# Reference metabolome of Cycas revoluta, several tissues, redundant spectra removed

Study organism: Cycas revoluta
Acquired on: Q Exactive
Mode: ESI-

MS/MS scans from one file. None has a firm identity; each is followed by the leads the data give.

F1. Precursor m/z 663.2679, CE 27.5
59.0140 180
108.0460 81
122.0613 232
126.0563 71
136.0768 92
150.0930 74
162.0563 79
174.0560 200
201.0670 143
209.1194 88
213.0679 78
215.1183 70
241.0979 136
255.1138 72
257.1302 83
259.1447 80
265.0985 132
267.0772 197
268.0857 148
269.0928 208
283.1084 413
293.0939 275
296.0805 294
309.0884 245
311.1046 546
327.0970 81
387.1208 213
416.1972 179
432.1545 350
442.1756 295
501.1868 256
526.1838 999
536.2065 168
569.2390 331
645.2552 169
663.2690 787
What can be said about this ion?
By mass alone: 150.0930 C9H12NO-, 136.0768 C8H10NO-, 126.0563 C6H8NO2-, 122.0613 C7H8NO-, 108.0460 C6H6NO-, 59.0140 C2H3O2-. Tentative formulas, best first: C34H39N4O10- (score 0.14, explains 100%). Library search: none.

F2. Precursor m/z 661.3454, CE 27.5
59.0138 395 C2H3O2-
59.9081 41
61.9884 48
70.0240 39
71.0137 464 C3H3O2-
73.0295 73 C3H5O2-
78.9062 36
83.0140 55 C4H3O2-
85.0297 181 C4H5O2-
87.0088 430 C3H3O3-
89.0244 286 C3H5O3-
101.0247 319 C4H5O3-
107.0500 49 C7H7O-
113.0248 301 C5H5O3-
120.9331 42
161.0456 64 C6H9O5-
179.0561 87 C6H11O6-
277.2173 999 C18H29O2-
291.2331 250 C19H31O2-
319.2276 83 C20H31O3-
323.1005 188
341.1096 388 C12H21O11-
601.3248 157 C30H49O12- (loss of C2H4O2)
Best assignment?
Likely formula C30H50O12 ([M+CH3COO]-, ion C32H53O14-).
Possible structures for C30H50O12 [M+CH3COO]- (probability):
CCC=CCC=CCC=CCCCCCCCC(=O)OCC1OC(OC2(CO)OC(CO)C(O)C2O)C(O)C(O)C1O, p=20%
CCC=CCC=CCC=CCCCCCCCC(=O)OCC1OC(OC2OC(CO)C(O)C(O)C2O)C(O)C(O)C1O (in silico), p=4%
CCC=CCC=CCC=CCCCCCCCC(=O)OCC1(OC2OC(CO)C(O)C(O)C2O)OC(CO)C(O)C1O, p=3%
none of these, p=73%

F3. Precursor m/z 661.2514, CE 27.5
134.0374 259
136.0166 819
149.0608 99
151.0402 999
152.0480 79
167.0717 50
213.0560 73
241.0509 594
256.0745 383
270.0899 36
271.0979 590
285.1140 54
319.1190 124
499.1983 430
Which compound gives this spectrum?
Neutral losses: C6H10O5 to 499.1983. Tentative formulas, best first: C33H41O14- (score 0.61, explains 97%). The first would be C33H42O14 as [M-H]-. Under C33H41O14-: fragment formulas: 499.1983 C27H31O9-, 319.1190 C17H19O6-, 285.1140 C17H17O4-, 271.0979 C16H15O4-, 241.0509 C14H9O4-, 213.0560 C13H9O3-, 167.0717 C9H11O3-, 151.0402 C8H7O3-, 149.0608 C9H9O2-. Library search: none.

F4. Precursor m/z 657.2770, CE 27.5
59.0138 339 C2H3O2-
71.0137 79 C3H3O2-
121.0294 131 C7H5O2-
134.0372 52
146.0375 195 C9H6O2-•
148.0411 117
149.0484 52
150.0563 212
161.0461 45 C6H9O5-
161.0611 73 C10H9O2-
164.0478 160 C9H8O3-•
166.0636 999 C9H10O3-•
174.0429 80
175.0507 39
179.0714 769 C10H11O3-
181.0872 740 C10H13O3-
191.0830 39
209.1180 60 C12H17O3-
232.0858 40
303.1345 73
361.1671 83 C20H25O6-
386.1736 92
415.1597 59 C19H27O10-
458.1933 167 C25H30O8-•
621.2576 239 C31H41O13- (loss of 2 H2O)
Annotation?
Ion formula probably C31H45O15-.

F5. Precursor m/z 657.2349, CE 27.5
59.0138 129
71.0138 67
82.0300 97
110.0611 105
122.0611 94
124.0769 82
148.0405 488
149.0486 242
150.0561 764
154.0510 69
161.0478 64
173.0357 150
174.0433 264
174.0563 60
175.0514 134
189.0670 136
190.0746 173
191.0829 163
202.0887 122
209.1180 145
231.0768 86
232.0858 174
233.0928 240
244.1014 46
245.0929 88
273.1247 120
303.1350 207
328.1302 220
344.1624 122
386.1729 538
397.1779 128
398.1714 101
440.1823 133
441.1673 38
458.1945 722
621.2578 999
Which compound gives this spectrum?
Neutral losses: HCl to 621.2578. By mass alone: 154.0510 C7H8NO3-, 124.0769 C7H10NO-, 122.0611 C7H8NO-, 110.0611 C6H8NO-, 82.0300 C4H4NO-, 71.0138 C3H3O2-, 59.0138 C2H3O2-. No formula scored well. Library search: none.

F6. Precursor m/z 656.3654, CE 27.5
59.0139 65 C2H3O2-
61.9883 999
Annotation?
Ion formula probably C33H54NO12-.

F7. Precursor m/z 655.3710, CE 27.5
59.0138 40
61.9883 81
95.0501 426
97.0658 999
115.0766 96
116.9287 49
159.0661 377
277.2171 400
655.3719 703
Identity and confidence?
Tentative formulas, best first: C34H55O12- (score 0.79, explains 79%); C35H51N4O8- (score 0.16, explains 87%). Under C34H55O12-: peaks explained: 277.2171 C18H29O2-, 159.0661 C7H11O4-, 115.0766 C6H11O2-, 97.0658 C6H9O-, 95.0501 C6H7O-, 59.0138 C2H3O2-. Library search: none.

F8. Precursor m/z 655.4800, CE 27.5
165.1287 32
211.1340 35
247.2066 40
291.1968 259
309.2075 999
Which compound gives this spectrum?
Tentative formulas, best first: C37H67O9- (score 0.83, explains 93%); C38H63N4O5- (score 0.08, explains 96%). Under C37H67O9-: main product ions: 309.2075 C18H29O4-, 291.1968 C18H27O3-, 247.2066 C17H27O-. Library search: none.
